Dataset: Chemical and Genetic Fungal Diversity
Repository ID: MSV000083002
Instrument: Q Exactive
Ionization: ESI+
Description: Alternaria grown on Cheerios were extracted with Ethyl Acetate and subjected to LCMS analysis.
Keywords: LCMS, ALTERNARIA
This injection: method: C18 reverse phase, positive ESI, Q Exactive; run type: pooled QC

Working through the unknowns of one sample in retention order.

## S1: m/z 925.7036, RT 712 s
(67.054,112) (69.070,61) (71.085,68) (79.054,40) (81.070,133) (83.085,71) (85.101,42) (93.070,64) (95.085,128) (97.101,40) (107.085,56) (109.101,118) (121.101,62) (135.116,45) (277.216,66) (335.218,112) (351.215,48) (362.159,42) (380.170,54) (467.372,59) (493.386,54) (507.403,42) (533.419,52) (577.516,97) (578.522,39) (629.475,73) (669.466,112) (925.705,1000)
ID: Best ion formula, uncertain: C55H98NaO9+.
Assigned peaks: m/z 925.705 C55H98NaO9+ precursor; m/z 669.466 C39H66NaO7+; m/z 533.419 C33H57O5+; m/z 507.403 C31H55O5+; m/z 467.372 C28H51O5+; m/z 351.215 C20H31O5+; m/z 335.218 C18H32NaO4+; m/z 277.216 C18H29O2+; m/z 135.116 C10H15+; m/z 121.101 C9H13+; m/z 109.101 C8H13+; m/z 107.085 C8H11+; m/z 97.101 C7H13+; m/z 95.085 C7H11+; m/z 93.070 C7H9+; m/z 85.101 C6H13+; m/z 83.085 C6H11+; m/z 81.070 C6H9+; m/z 79.054 C6H7+; m/z 71.085 C5H11+; m/z 69.070 C5H9+; m/z 67.054 C5H7+

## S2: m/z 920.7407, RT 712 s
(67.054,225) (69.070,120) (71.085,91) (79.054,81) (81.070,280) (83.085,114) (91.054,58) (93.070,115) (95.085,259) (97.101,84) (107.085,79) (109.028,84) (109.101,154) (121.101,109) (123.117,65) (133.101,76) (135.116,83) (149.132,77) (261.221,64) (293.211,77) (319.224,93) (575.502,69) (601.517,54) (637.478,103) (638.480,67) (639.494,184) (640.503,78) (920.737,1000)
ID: Best ion formula, uncertain: C57H100NaO7+.

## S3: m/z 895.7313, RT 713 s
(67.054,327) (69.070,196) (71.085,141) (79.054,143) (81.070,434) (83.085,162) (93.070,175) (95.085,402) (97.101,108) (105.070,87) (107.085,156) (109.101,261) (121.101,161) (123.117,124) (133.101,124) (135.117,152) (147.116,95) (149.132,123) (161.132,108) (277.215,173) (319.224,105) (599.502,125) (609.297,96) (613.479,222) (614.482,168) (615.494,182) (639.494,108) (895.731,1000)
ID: Best ion formula, uncertain: C55H100NaO7+.
Assigned peaks: m/z 895.731 C55H100NaO7+ precursor; m/z 639.494 C39H68NaO5+; m/z 615.494 C37H68NaO5+; m/z 599.502 C39H67O4+; m/z 319.224 C18H32NaO3+; m/z 277.215 C18H29O2+; m/z 161.132 C12H17+; m/z 149.132 C11H17+; m/z 147.116 C11H15+; m/z 135.117 C10H15+; m/z 133.101 C10H13+; m/z 123.117 C9H15+; m/z 121.101 C9H13+; m/z 109.101 C8H13+; m/z 107.085 C8H11+; m/z 105.070 C8H9+; m/z 97.101 C7H13+; m/z 95.085 C7H11+; m/z 93.070 C7H9+; m/z 83.085 C6H11+; m/z 81.070 C6H9+; m/z 79.054 C6H7+; m/z 71.085 C5H11+; m/z 69.070 C5H9+; m/z 67.054 C5H7+

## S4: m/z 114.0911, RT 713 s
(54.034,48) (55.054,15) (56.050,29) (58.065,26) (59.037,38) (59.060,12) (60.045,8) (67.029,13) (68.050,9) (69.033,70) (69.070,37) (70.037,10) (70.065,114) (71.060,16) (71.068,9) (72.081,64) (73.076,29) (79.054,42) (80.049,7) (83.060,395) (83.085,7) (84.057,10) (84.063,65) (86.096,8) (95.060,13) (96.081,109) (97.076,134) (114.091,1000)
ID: Ion C6H12NO+, likely [M+H]+ of C6H11NO; structure open.

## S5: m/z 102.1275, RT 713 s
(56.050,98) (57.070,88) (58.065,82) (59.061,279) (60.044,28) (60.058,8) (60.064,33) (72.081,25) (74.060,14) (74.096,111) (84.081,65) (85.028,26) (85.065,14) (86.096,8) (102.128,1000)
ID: Ion formula C6H16N+; adduct and structure open.

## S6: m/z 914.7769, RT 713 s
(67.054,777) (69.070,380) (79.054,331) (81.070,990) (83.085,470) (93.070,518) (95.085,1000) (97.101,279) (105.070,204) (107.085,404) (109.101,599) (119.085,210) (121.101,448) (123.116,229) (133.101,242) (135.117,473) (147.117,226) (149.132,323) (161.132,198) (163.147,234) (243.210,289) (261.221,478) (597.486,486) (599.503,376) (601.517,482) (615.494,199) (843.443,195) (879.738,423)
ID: Ion C57H104NO7+, likely [M+NH4]+ of C57H100O7; structure open.
Assigned peaks: m/z 879.738 C57H99O6+; m/z 601.517 C39H69O4+; m/z 599.503 C39H67O4+; m/z 597.486 C39H65O4+; m/z 261.221 C18H29O+; m/z 243.210 C18H27+; m/z 163.147 C12H19+; m/z 161.132 C12H17+; m/z 149.132 C11H17+; m/z 147.117 C11H15+; m/z 135.117 C10H15+; m/z 133.101 C10H13+; m/z 123.116 C9H15+; m/z 121.101 C9H13+; m/z 119.085 C9H11+; m/z 109.101 C8H13+; m/z 107.085 C8H11+; m/z 105.070 C8H9+; m/z 97.101 C7H13+; m/z 95.085 C7H11+; m/z 93.070 C7H9+; m/z 83.085 C6H11+; m/z 81.070 C6H9+; m/z 79.054 C6H7+; m/z 69.070 C5H9+; m/z 67.054 C5H7+

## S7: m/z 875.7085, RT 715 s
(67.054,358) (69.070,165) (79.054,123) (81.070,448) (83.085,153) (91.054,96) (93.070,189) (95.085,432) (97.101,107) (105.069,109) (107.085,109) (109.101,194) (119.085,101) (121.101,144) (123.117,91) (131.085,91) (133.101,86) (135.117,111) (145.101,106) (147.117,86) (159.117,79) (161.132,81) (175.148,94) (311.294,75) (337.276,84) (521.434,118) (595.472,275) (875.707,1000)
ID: By mass alone: 161.132 C12H17+, 159.117 C12H15+, 147.117 C11H15+, 145.101 C11H13+, 135.117 C10H15+, 133.101 C10H13+, 131.085 C10H11+, 123.117 C9H15+, 121.101 C9H13+, 119.085 C9H11+, 109.101 C8H13+, 107.085 C8H11+, 105.069 C8H9+, 97.101 C7H13+, 95.085 C7H11+, 93.070 C7H9+, 91.054 C7H7+, 83.085 C6H11+, 81.070 C6H9+, 79.054 C6H7+, 69.070 C5H9+, 67.054 C5H7+. Possible markers: 91.054 (benzyl or tropylium). No confident formula. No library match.

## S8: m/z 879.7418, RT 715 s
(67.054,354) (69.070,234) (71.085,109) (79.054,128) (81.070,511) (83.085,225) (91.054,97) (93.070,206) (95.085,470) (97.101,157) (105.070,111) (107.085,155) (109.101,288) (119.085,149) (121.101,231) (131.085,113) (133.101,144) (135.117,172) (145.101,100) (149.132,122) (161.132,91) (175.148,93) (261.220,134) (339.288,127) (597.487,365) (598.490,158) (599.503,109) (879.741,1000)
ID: Ion C55H100NaO6+, likely [M+Na]+ of C55H100O6; structure open.
Assigned peaks: m/z 879.741 C55H100NaO6+ precursor; m/z 599.503 C39H67O4+; m/z 597.487 C39H65O4+; m/z 339.288 C21H39O3+; m/z 261.220 C18H29O+; m/z 175.148 C13H19+; m/z 161.132 C12H17+; m/z 149.132 C11H17+; m/z 145.101 C11H13+; m/z 135.117 C10H15+; m/z 133.101 C10H13+; m/z 131.085 C10H11+; m/z 121.101 C9H13+; m/z 119.085 C9H11+; m/z 109.101 C8H13+; m/z 107.085 C8H11+; m/z 105.070 C8H9+; m/z 97.101 C7H13+; m/z 95.085 C7H11+; m/z 93.070 C7H9+; m/z 91.054 C7H7+; m/z 83.085 C6H11+; m/z 81.070 C6H9+; m/z 79.054 C6H7+; m/z 71.085 C5H11+; m/z 69.070 C5H9+; m/z 67.054 C5H7+

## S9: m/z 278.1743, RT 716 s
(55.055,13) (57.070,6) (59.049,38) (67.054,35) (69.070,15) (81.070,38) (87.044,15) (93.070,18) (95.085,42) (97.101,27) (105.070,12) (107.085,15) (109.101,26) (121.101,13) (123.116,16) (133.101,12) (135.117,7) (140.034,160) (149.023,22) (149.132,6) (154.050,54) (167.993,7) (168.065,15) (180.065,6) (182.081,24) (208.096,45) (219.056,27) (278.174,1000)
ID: Ion C16H24NO3+, likely [M+H]+ of C16H23NO3; structure open.
Structure candidates for C16H23NO3 [M+H]+, most likely first: Cordypyridone B, C=CC1(C)CC(C)CC(C)C1c1c(O)ccn(O)c1=O (33%); CC1CC(C)C2c3c(ccn(O)c3=O)OC(C)C2(C)C1 (16%); C=CCC1CC(C)CC(C)C1c1c(O)ccn(O)c1=O (12%); Hypocrellutin A, CC1CC(C)C2c3c(ccn(O)c3=O)OC(C)(C1)C2C (10%); none of these (29%)
Assigned peaks: m/z 278.174 C16H24NO3+ precursor; m/z 208.096 C11H14NO3+; m/z 182.081 C9H12NO3+; m/z 180.065 C9H10NO3+; m/z 168.065 C8H10NO3+; m/z 154.050 C7H8NO3+; m/z 149.023 C8H5O3+; m/z 140.034 C6H6NO3+; m/z 135.117 C10H15+; m/z 133.101 C10H13+; m/z 123.116 C9H15+; m/z 121.101 C9H13+; m/z 109.101 C8H13+; m/z 107.085 C8H11+; m/z 105.070 C8H9+; m/z 97.101 C7H13+; m/z 95.085 C7H11+; m/z 93.070 C7H9+; m/z 87.044 C4H7O2+; m/z 81.070 C6H9+; m/z 69.070 C5H9+; m/z 67.054 C5H7+; m/z 59.049 C3H7O+; m/z 55.055 C4H7+

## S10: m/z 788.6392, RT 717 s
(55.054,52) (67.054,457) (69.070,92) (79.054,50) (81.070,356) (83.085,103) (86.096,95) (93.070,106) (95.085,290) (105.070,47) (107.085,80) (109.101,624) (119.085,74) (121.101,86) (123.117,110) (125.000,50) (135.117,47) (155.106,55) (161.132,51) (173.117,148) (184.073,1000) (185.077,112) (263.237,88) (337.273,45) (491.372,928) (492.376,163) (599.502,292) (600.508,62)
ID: By mass alone: 173.117 C9H17O3+, 161.132 C12H17+, 155.106 C9H15O2+, 123.117 C9H15+, 121.101 C9H13+, 119.085 C9H11+, 109.101 C8H13+, 107.085 C8H11+, 95.085 C7H11+, 93.070 C7H9+, 86.096 C5H12N+, 83.085 C6H11+, 81.070 C6H9+, 79.054 C6H7+, 69.070 C5H9+, 67.054 C5H7+, 55.054 C4H7+. No confident formula. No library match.

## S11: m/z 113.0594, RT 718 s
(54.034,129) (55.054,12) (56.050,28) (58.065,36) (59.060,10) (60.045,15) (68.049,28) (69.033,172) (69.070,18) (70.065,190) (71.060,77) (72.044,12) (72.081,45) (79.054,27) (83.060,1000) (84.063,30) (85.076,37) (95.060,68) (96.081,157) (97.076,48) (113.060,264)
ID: By mass alone: 83.060 C4H7N2+, 71.060 C3H7N2+, 69.033 C4H5O+, 54.034 C3H4N+. No confident formula. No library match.

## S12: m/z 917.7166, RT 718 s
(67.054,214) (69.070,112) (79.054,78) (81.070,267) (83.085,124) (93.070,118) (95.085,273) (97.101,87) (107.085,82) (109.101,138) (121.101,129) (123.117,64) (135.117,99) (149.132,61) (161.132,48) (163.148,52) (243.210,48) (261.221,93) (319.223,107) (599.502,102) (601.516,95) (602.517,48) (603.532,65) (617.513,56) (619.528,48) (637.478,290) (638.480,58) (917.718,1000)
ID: Ion C57H98NaO7+, likely [M+Na]+ of C57H98O7; structure open.
Assigned peaks: m/z 917.718 C57H98NaO7+ precursor; m/z 637.478 C39H66NaO5+; m/z 617.513 C39H69O5+; m/z 319.223 C18H32NaO3+; m/z 261.221 C18H29O+; m/z 243.210 C18H27+; m/z 163.148 C12H19+; m/z 161.132 C12H17+; m/z 149.132 C11H17+; m/z 135.117 C10H15+; m/z 123.117 C9H15+; m/z 121.101 C9H13+; m/z 109.101 C8H13+; m/z 107.085 C8H11+; m/z 97.101 C7H13+; m/z 95.085 C7H11+; m/z 93.070 C7H9+; m/z 83.085 C6H11+; m/z 81.070 C6H9+; m/z 79.054 C6H7+; m/z 69.070 C5H9+; m/z 67.054 C5H7+

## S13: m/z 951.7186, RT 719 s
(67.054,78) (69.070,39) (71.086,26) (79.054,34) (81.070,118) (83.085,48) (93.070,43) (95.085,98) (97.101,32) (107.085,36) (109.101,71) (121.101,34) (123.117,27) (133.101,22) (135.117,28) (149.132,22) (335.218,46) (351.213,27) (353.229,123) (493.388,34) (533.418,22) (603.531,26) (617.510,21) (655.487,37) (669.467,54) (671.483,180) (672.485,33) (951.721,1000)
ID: Best ion formula, uncertain: C57H100NaO9+.
Assigned peaks: m/z 951.721 C57H100NaO9+ precursor; m/z 671.483 C39H68NaO7+; m/z 669.467 C39H66NaO7+; m/z 655.487 C39H68NaO6+; m/z 493.388 C30H53O5+; m/z 353.229 C18H34NaO5+; m/z 351.213 C18H32NaO5+; m/z 335.218 C18H32NaO4+; m/z 149.132 C11H17+; m/z 135.117 C10H15+; m/z 133.101 C10H13+; m/z 123.117 C9H15+; m/z 121.101 C9H13+; m/z 109.101 C8H13+; m/z 107.085 C8H11+; m/z 97.101 C7H13+; m/z 95.085 C7H11+; m/z 93.070 C7H9+; m/z 83.085 C6H11+; m/z 81.070 C6H9+; m/z 79.054 C6H7+; m/z 71.086 C5H11+; m/z 69.070 C5H9+; m/z 67.054 C5H7+

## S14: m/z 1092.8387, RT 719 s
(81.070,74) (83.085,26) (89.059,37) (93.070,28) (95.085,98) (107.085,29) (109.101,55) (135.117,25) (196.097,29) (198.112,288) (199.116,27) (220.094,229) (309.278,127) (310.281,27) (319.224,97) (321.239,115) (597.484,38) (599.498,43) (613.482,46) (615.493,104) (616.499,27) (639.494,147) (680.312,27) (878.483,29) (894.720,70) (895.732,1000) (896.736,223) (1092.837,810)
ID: By mass alone: 109.101 C8H13+, 95.085 C7H11+, 81.070 C6H9+. No confident formula. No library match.

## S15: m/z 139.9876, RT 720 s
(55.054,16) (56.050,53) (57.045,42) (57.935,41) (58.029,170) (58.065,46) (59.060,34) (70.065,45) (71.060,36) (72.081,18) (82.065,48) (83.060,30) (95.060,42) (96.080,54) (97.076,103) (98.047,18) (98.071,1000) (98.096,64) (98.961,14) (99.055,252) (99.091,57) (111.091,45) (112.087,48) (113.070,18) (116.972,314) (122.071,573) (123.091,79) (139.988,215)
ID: No confident formula. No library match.

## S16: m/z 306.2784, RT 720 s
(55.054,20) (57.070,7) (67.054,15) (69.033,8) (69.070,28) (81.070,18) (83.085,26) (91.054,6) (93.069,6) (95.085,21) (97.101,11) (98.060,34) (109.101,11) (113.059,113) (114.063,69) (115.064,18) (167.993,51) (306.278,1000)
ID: Best ion formula, uncertain: C20H36NO+. A better scan would help confirm this.

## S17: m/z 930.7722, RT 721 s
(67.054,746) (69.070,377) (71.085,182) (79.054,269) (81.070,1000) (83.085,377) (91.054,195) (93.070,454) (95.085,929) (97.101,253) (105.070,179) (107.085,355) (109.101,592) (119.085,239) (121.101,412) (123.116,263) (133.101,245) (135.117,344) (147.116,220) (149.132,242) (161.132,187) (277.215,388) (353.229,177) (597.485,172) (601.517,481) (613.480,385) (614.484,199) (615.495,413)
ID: Ion C57H104NO8+, likely [M+NH4]+ of C57H100O8; structure open.
Assigned peaks: m/z 615.495 C39H67O5+; m/z 613.480 C39H65O5+; m/z 601.517 C39H69O4+; m/z 597.485 C39H65O4+; m/z 277.215 C18H29O2+; m/z 161.132 C12H17+; m/z 149.132 C11H17+; m/z 147.116 C11H15+; m/z 135.117 C10H15+; m/z 133.101 C10H13+; m/z 123.116 C9H15+; m/z 121.101 C9H13+; m/z 119.085 C9H11+; m/z 109.101 C8H13+; m/z 107.085 C8H11+; m/z 105.070 C8H9+; m/z 97.101 C7H13+; m/z 95.085 C7H11+; m/z 93.070 C7H9+; m/z 91.054 C7H7+; m/z 83.085 C6H11+; m/z 81.070 C6H9+; m/z 79.054 C6H7+; m/z 71.085 C5H11+; m/z 69.070 C5H9+; m/z 67.054 C5H7+

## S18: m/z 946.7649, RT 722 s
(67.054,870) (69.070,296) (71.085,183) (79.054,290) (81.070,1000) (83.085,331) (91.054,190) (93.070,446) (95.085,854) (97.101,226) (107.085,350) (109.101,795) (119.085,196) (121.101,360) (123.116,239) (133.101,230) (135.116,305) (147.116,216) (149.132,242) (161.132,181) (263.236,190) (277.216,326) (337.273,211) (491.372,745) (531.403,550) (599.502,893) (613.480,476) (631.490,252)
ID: Best ion formula, uncertain: C57H104NO9+.
Assigned peaks: m/z 631.490 C39H67O6+; m/z 613.480 C39H65O5+; m/z 599.502 C39H67O4+; m/z 531.403 C33H55O5+; m/z 491.372 C30H51O5+; m/z 337.273 C21H37O3+; m/z 277.216 C18H29O2+; m/z 263.236 C18H31O+; m/z 161.132 C12H17+; m/z 149.132 C11H17+; m/z 147.116 C11H15+; m/z 135.116 C10H15+; m/z 133.101 C10H13+; m/z 123.116 C9H15+; m/z 121.101 C9H13+; m/z 119.085 C9H11+; m/z 109.101 C8H13+; m/z 107.085 C8H11+; m/z 97.101 C7H13+; m/z 95.085 C7H11+; m/z 93.070 C7H9+; m/z 91.054 C7H7+; m/z 83.085 C6H11+; m/z 81.070 C6H9+; m/z 79.054 C6H7+; m/z 71.085 C5H11+; m/z 69.070 C5H9+; m/z 67.054 C5H7+

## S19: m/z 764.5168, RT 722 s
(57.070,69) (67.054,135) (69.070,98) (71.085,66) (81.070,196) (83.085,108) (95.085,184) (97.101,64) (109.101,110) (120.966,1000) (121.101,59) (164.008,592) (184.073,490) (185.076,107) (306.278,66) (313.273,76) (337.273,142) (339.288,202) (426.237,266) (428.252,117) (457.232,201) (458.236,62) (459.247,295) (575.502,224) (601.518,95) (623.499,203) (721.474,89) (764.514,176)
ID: Best ion formula, uncertain: C41H76NNaO8P+.
Assigned peaks: m/z 764.514 C41H76NNaO8P+ precursor; m/z 721.474 C39H71NaO8P+; m/z 623.499 C39H68NaO4+; m/z 601.518 C39H69O4+; m/z 459.247 C21H41NaO7P+; m/z 457.232 C21H39NaO7P+; m/z 428.252 C20H40NNaO5P+; m/z 426.237 C20H38NNaO5P+; m/z 339.288 C21H39O3+; m/z 337.273 C21H37O3+; m/z 313.273 C19H37O3+; m/z 306.278 C20H36NO+; m/z 164.008 C2H8NNaO4P+; m/z 121.101 C9H13+; m/z 109.101 C8H13+; m/z 97.101 C7H13+; m/z 95.085 C7H11+; m/z 83.085 C6H11+; m/z 81.070 C6H9+; m/z 71.085 C5H11+; m/z 69.070 C5H9+; m/z 67.054 C5H7+; m/z 57.070 C4H9+
